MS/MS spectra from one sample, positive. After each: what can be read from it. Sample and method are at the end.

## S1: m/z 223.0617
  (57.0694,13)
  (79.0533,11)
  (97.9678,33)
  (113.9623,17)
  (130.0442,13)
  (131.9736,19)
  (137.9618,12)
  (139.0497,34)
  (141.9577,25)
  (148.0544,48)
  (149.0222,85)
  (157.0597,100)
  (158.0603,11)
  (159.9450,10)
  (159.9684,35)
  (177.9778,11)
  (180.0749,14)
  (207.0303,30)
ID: Low-mass fragments fit 79.0533 C6H7+, 57.0694 C4H9+. Observed at 7.5 min.

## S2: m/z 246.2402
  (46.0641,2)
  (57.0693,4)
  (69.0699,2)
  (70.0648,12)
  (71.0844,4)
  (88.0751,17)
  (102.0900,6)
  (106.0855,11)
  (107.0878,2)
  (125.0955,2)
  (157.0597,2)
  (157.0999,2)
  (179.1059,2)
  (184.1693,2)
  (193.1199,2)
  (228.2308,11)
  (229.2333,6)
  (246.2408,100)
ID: The ion is C14H32NO2+. Observed at 6.7 min.
Structure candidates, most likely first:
  Myristic acid, CCCCCCCCCCCCCC(=O)O as [M+NH4]+ 0.30
  2-[decyl(2-hydroxyethyl)amino]ethanol, CCCCCCCCCCN(CCO)CCO as [M+H]+ 0.30
  other 0.40
Peaks:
  246.2408 precursor
  228.2308 C14H30NO+
  184.1693 C11H22NO+
  125.0955 C8H13O+
  106.0855 C4H12NO2+
  102.0900 C5H12NO+
  88.0751 C4H10NO+
  71.0844 C5H11+
  70.0648 C4H8N+
  69.0699 C5H9+
  57.0693 C4H9+
  46.0641 C2H8N+

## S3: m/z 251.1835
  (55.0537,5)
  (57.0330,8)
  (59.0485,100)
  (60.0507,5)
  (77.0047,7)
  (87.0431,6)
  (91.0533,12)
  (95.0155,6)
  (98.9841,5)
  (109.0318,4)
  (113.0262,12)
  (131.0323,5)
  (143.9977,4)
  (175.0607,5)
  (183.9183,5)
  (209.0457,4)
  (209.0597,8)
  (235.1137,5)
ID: Ion C12H27O5+, likely [M+H]+ of C12H26O5; structure open. Class: Organooxygen compounds. Observed at 5.8 min.
Structure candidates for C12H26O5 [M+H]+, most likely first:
  Tetrapropylene glycol, CC(O)COC(C)COC(C)COC(C)CO 0.44
  CC(O)COC(C)COCC(C)OCC(C)O 0.06
  other 0.50
Peaks:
  91.0533 C7H7+
  87.0431 C4H7O2+
  59.0485 C3H7O+
  57.0330 C3H5O+
  55.0537 C4H7+

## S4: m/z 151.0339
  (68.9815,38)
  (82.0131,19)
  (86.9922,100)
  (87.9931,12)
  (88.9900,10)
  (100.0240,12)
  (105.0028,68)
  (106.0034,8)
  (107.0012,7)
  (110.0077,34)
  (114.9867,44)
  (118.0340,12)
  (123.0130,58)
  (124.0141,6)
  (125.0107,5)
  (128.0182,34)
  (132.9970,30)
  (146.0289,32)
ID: Likely magnesium adduct ion: MgC5H7N2O2+. This scan alone may not settle the call. Observed at 0.7 min.

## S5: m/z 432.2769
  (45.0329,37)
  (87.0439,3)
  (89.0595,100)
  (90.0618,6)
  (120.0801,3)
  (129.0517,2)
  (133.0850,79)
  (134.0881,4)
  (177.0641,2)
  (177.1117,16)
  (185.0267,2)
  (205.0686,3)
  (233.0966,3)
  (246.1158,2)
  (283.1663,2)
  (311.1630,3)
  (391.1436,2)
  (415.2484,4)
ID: Likely Nonaethylene glycol, OCCOCCOCCOCCOCCOCCOCCOCCOCCO (C18H38O10, [M+NH4]+). Class: Organooxygen compounds. Observed at 5.4 min.
Structure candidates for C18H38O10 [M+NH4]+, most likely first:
  Nonaethylene glycol, OCCOCCOCCOCCOCCOCCOCCOCCOCCO 0.83
  other 0.17
Peaks:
  177.1117 C8H17O4+
  133.0850 C6H13O3+
  89.0595 C4H9O2+
  45.0329 C2H5O+

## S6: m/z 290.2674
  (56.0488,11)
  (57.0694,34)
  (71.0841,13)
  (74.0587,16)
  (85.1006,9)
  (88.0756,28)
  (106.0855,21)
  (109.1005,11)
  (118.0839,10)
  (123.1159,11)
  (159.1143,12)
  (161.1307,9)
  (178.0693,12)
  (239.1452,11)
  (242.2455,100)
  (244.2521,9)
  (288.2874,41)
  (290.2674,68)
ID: Ion formula probably C16H36NO3+. Observed at 7.3 min.
Peaks:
  290.2674 precursor
  242.2455 C15H32NO+
  123.1159 C9H15+
  109.1005 C8H13+
  106.0855 C4H12NO2+
  88.0756 C4H10NO+
  85.1006 C6H13+
  74.0587 C3H8NO+
  57.0694 C4H9+
  56.0488 C3H6N+

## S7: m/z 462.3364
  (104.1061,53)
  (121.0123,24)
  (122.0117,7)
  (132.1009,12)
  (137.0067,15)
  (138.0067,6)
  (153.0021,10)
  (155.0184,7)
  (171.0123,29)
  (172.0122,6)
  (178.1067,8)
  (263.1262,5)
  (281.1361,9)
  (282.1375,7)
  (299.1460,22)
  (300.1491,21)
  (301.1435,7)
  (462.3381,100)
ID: Tentatively LDGCC 14:0, CCCCCCCCCCCCCC(=O)OCC(O)COC(OCC[N+](C)(C)C)C(=O)[O-] or a related isomer (C24H47NO7, [M+H]+). This scan alone may not settle the call. Observed at 8.0 min.
Structure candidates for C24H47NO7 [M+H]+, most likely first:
  LDGCC 14:0, CCCCCCCCCCCCCC(=O)OCC(O)COC(OCC[N+](C)(C)C)C(=O)[O-] 0.50
  other 0.50
Peaks:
  462.3381 precursor
  178.1067 C7H16NO4+
  155.0184 C3H7O7+
  153.0021 C3H5O7+
  137.0067 C3H5O6+
  132.1009 C6H14NO2+
  121.0123 C3H5O5+
  104.1061 C5H14NO+

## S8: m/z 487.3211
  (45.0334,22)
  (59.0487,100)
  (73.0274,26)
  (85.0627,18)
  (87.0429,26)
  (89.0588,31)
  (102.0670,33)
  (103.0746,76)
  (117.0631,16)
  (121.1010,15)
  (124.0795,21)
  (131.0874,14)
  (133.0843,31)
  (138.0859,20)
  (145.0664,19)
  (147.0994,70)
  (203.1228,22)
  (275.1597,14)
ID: Low-mass fragments fit 121.1010 C9H13+, 89.0588 C4H9O2+, 87.0429 C4H7O2+, 73.0274 C3H5O2+, 59.0487 C3H7O+, 45.0334 C2H5O+. Possible markers: 89.0588 (polyethylene glycol unit). Observed at 7.8 min.

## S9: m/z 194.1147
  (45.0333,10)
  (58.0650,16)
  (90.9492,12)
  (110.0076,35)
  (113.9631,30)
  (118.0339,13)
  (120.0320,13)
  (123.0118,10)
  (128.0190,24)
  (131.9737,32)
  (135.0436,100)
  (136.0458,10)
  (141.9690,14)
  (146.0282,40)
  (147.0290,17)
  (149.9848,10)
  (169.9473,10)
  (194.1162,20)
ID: Ion formula probably C11H16NO2+. This spectrum alone may not be enough to confirm it. Some main peaks are unassigned, so the spectrum may be mixed. Observed at 5.6 min.

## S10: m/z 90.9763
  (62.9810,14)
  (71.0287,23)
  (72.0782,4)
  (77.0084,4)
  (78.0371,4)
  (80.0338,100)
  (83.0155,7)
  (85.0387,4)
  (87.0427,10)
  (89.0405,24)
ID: Losses from the precursor: CO to 62.9810. Observed at 0.8 min.

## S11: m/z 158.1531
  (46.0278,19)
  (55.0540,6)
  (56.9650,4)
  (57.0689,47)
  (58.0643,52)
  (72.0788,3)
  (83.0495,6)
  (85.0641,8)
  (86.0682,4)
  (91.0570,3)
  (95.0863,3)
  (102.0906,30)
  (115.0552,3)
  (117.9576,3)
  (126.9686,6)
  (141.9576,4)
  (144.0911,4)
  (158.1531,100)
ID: Ion C9H20NO+, likely [M+H]+ of C9H19NO; structure open. Observed at 7.7 min.
Structure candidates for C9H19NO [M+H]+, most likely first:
  2,2,6,6-Tetramethyl-4-piperidinol, CC1(C)CC(O)CC(C)(C)N1 0.21
  other 0.79
Peaks:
  158.1531 precursor
  102.0906 C5H12NO+
  85.0641 C5H9O+
  83.0495 C5H7O+
  58.0643 C3H8N+
  57.0689 C4H9+
  55.0540 C4H7+
  46.0278 CH4NO+

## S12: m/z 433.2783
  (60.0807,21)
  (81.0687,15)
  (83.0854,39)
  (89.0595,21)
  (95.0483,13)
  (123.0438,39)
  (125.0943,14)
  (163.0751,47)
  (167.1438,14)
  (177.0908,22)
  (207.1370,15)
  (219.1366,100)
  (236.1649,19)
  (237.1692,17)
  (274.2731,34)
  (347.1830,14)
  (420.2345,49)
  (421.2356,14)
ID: Low-mass fragments fit 123.0438 C7H7O2+, 89.0595 C4H9O2+, 83.0854 C6H11+, 81.0687 C6H9+, 60.0807 C3H10N+. Possible markers: 89.0595 (polyethylene glycol unit). Observed at 6.8 min.

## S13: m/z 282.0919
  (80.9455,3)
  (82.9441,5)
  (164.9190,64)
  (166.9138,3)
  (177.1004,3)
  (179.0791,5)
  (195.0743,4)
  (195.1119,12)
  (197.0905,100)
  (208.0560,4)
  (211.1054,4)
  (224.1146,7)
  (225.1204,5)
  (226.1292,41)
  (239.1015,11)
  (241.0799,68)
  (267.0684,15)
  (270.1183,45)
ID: The ion is C11H17NNaO6+. Another ion of the same compound would help confirm this. Some main peaks are unassigned, so the spectrum may be mixed. Observed at 1.4 min.

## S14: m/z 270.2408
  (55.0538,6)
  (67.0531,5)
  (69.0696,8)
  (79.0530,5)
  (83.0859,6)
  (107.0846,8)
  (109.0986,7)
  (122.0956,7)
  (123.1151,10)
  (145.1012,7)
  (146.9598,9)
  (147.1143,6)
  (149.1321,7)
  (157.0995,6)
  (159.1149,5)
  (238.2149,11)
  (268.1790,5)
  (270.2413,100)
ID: Ion formula probably C16H32NO2+. Observed at 6.6 min.
Peaks:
  270.2413 precursor
  238.2149 C15H28NO+
  145.1012 C11H13+
  123.1151 C9H15+
  122.0956 C8H12N+
  107.0846 C8H11+
  83.0859 C6H11+
  79.0530 C6H7+
  69.0696 C5H9+
  67.0531 C5H7+
  55.0538 C4H7+

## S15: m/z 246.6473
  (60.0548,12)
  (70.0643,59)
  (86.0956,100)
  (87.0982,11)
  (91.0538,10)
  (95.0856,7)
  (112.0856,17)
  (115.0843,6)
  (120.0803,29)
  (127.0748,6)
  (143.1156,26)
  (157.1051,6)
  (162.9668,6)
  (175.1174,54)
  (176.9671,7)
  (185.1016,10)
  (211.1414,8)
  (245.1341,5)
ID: No annotation. Observed at 5.0 min.

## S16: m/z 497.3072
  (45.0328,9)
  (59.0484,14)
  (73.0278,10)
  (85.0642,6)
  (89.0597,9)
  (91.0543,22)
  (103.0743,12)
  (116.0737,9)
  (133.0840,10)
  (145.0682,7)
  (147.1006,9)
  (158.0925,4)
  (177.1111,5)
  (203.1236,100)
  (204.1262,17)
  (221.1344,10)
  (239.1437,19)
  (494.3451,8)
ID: Low-mass fragments fit 91.0543 C7H7+, 89.0597 C4H9O2+, 73.0278 C3H5O2+, 59.0484 C3H7O+, 45.0328 C2H5O+. Possible markers: 91.0543 (benzyl or tropylium). Observed at 8.0 min.

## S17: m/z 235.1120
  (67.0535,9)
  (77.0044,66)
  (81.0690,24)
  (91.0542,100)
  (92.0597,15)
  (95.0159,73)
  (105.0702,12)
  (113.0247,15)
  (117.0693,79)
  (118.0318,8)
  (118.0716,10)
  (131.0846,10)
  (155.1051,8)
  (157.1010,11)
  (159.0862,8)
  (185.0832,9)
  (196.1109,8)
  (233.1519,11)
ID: Low-mass fragments fit 157.1010 C12H13+, 117.0693 C9H9+, 91.0542 C7H7+, 81.0690 C6H9+, 67.0535 C5H7+. Possible markers: 91.0542 (benzyl or tropylium). Observed at 7.1 min.

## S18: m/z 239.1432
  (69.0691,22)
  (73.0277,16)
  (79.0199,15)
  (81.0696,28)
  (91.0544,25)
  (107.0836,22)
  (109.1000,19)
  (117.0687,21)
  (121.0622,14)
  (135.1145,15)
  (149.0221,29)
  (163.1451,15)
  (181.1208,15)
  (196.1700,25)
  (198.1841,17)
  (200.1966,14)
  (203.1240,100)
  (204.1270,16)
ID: Losses from the precursor: 2 H2O to 203.1240. Low-mass fragments fit 117.0687 C9H9+, 91.0544 C7H7+, 81.0696 C6H9+, 69.0691 C5H9+. Possible markers: 91.0544 (benzyl or tropylium). Observed at 8.2 min.

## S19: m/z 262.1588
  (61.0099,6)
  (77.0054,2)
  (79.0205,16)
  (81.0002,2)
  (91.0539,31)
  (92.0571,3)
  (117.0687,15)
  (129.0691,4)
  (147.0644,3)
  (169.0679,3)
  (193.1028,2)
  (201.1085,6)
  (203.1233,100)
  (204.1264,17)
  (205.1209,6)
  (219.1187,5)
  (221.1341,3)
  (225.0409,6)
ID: Low-mass fragments fit 117.0687 C9H9+, 91.0539 C7H7+. Possible markers: 91.0539 (benzyl or tropylium). Observed at 7.5 min.

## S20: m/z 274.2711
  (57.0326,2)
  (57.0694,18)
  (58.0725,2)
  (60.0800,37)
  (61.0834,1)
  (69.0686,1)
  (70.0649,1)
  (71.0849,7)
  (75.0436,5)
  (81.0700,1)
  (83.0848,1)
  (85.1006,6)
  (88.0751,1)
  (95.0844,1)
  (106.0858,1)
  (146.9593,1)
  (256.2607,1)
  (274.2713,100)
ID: Tentatively (3-decoxy-2-hydroxypropyl)-trimethylazanium, CCCCCCCCCCOCC(O)C[N+](C)(C)C or a related isomer (C16H36NO2, [M]+). Observed at 7.4 min.
Structure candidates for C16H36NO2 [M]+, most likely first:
  (3-decoxy-2-hydroxypropyl)-trimethylazanium, CCCCCCCCCCOCC(O)C[N+](C)(C)C 0.53
  other 0.47
Peaks:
  274.2713 precursor
  85.1006 C6H13+
  75.0436 C3H7O2+
  71.0849 C5H11+
  60.0800 C3H10N+
  57.0694 C4H9+
  57.0326 C3H5O+

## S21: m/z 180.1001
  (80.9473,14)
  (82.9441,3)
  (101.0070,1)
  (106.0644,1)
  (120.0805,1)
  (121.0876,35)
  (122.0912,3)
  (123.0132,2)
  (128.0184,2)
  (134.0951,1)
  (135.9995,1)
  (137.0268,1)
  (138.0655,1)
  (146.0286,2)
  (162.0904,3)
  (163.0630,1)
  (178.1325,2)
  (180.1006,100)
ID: Ion formula probably C10H14NO2+. This spectrum alone may not be enough to confirm it. Observed at 1.0 min.
Peaks:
  180.1006 precursor
  162.0904 C10H12NO+
  121.0876 C8H11N+•
  120.0805 C8H10N+

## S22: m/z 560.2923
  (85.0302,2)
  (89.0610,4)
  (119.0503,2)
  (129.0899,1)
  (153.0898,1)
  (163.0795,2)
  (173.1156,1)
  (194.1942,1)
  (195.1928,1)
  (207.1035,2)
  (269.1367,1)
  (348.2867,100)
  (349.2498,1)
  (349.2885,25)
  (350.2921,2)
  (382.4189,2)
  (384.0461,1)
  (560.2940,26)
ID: Formula candidates: C29H42N3O8+ (72% of fragment height). Observed at 6.8 min.

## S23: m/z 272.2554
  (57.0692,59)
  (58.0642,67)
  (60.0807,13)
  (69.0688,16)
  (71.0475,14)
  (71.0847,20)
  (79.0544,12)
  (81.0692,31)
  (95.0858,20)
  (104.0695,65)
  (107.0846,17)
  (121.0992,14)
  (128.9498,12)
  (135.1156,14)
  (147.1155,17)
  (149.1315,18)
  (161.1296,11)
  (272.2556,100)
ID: Ion formula probably C16H34NO2+. Observed at 8.0 min.
Peaks:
  272.2556 precursor
  149.1315 C11H17+
  147.1155 C11H15+
  135.1156 C10H15+
  107.0846 C8H11+
  104.0695 C4H10NO2+
  95.0858 C7H11+
  81.0692 C6H9+
  79.0544 C6H7+
  71.0847 C5H11+
  69.0688 C5H9+
  60.0807 C3H10N+
  58.0642 C3H8N+
  57.0692 C4H9+

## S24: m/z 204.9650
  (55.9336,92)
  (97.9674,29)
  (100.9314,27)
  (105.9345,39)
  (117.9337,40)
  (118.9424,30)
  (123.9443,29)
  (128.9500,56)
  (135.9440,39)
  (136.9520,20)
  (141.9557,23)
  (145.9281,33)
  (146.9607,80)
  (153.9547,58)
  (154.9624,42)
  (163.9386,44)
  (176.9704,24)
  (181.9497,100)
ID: Likely inorganic or metal-containing ion. Observed at 0.1 min.

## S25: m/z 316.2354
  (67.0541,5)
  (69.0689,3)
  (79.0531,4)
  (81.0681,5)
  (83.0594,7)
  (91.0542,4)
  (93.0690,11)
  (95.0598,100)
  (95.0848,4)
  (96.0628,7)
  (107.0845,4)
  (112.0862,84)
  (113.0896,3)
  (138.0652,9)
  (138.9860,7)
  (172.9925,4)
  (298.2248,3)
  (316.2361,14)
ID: Ion C19H30N3O+, likely [M+H]+ of C19H29N3O; structure open. Observed at 7.3 min.
Peaks:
  138.0652 C6H8N3O+
  112.0862 C5H10N3+
  95.0848 C7H11+
  95.0598 C5H7N2+
  93.0690 C7H9+
  83.0594 C4H7N2+
  67.0541 C5H7+

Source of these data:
The study covers: Taonia atomaria, Dictyota dichotoma, Dictyota spiralis, Padina pavonica
MS platform: HR-LCMS q-Tof
This injection: material: brown alga thallus
Dataset: 4 seaweed surface and total metabolome Villefranche CMAPO project
